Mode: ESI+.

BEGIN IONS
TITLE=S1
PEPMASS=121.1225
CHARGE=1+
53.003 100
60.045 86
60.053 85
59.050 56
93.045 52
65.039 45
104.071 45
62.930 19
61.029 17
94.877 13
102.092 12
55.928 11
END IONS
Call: No annotation. Observed at 22.5 min.

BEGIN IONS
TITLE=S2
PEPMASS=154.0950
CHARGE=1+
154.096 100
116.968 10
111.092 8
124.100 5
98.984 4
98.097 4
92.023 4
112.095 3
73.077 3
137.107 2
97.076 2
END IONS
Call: Composition C5H13N3NaO+; not identified further. This ion alone may not settle the call. Observed at 22.5 min.

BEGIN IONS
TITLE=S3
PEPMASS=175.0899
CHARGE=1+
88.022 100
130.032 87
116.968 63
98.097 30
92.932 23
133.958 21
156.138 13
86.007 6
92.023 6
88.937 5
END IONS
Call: Likely formula C7H14N2OS ([M+H]+, ion C7H15N2OS+). Confidence 0.73. Observed at 22.5 min.
Candidates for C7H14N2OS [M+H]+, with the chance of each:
  N,N-dimethylmorpholine-4-carbothioamide, CN(C)C(=S)N1CCOCC1: 0.39
  other: 0.61
Peaks:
  m/z 86.007 C3H4NS+ (C4H11NO lost)
  m/z 88.022 C3H6NS+ (C4H9NO lost)
  m/z 98.097 C6H12N+ (CH3NOS lost)
  m/z 130.032 C5H8NOS+ (C2H7N lost)

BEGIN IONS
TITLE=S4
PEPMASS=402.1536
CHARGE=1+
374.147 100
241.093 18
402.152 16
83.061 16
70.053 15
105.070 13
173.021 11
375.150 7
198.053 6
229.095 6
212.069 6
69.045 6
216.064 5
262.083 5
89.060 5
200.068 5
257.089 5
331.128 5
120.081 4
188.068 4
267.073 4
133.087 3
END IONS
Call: Low-mass fragments fit 105.070 C8H9+, 83.061 C4H7N2+, 69.045 C3H5N2+. Observed at 22.6 min.

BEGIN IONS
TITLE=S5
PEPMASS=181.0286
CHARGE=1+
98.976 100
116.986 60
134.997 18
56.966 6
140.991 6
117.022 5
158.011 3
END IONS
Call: Reads as inorganic or metal-containing ion. Confidence 0.80. Observed at 22.6 min.

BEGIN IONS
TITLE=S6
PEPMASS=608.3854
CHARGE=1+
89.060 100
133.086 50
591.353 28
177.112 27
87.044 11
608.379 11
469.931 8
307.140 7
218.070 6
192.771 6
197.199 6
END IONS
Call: Tentatively HO-PEG13-OH, OCCOCCOCCOCCOCCOCCOCCOCCOCCOCCOCCOCCOCCO (C26H54O14, [M+NH4]+). Confidence 0.69. Observed at 22.6 min.
Candidates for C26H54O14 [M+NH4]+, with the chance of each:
  HO-PEG13-OH, OCCOCCOCCOCCOCCOCCOCCOCCOCCOCCOCCOCCOCCO: 0.69
  other: 0.31
Peaks:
  m/z 87.044 C4H7O2+
  m/z 89.060 C4H9O2+
  m/z 133.086 C6H13O3+
  m/z 177.112 C8H17O4+
  m/z 307.140 C13H23O8+

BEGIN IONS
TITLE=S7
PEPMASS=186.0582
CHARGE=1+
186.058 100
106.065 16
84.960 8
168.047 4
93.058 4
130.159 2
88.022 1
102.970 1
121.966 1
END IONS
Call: Best ion formula, uncertain: C8H12NO2S+. May be an in-source fragment. Confidence 0.76. Observed at 22.6 min.
Peaks:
  m/z 88.022 C3H6NS+ (C5H6O2 lost)
  m/z 93.058 C6H7N+•
  m/z 106.065 C7H8N+ (CH4O2S lost)
  m/z 168.047 C8H10NOS+ (H2O lost)
  m/z 186.058 C8H12NO2S+ (precursor)

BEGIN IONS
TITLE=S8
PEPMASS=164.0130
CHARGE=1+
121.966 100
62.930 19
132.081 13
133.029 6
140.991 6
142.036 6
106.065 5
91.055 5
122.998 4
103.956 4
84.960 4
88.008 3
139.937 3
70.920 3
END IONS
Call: Losses from the precursor: C3H6 to 121.966. Observed at 22.6 min.

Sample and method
Organism or sample type: Homo sapiens
Acquired on: Q-Exactive MS
Study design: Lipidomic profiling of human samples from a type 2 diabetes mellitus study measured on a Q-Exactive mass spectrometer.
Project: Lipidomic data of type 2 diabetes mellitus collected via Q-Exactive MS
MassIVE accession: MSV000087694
